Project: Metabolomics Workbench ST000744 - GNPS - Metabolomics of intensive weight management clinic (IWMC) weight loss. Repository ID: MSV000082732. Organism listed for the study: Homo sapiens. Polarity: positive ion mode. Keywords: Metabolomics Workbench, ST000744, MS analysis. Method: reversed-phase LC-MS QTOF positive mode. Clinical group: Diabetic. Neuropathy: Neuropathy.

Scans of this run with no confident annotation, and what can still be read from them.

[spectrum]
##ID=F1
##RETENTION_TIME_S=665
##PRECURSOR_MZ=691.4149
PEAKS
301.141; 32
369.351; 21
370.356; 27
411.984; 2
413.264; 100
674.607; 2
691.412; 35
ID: Best ion formula, uncertain: C40H60NaO8+.
Annotated peaks: 301.141 C16H22NaO4+ | 369.351 C27H45+ | 413.264 C24H38NaO4+ | 691.412 C40H60NaO8+ (precursor)

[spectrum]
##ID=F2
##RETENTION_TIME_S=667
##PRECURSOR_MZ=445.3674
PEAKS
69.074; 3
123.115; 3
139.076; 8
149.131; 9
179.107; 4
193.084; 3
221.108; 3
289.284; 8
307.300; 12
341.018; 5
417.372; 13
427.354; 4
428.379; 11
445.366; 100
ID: Best ion formula, uncertain: C29H49O3+.

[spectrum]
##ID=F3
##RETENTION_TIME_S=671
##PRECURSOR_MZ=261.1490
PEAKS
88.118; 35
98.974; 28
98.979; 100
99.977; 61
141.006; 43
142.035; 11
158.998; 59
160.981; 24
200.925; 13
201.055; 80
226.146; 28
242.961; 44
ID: Best ion formula, uncertain: C16H21O3+. Another ion of the same compound would help confirm this.

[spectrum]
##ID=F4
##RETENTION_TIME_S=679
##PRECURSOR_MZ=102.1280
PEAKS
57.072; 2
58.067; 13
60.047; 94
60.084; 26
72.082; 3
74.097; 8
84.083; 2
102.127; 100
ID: Best ion formula, uncertain: C6H16N+. Some main peaks are unassigned, so the spectrum may be mixed.
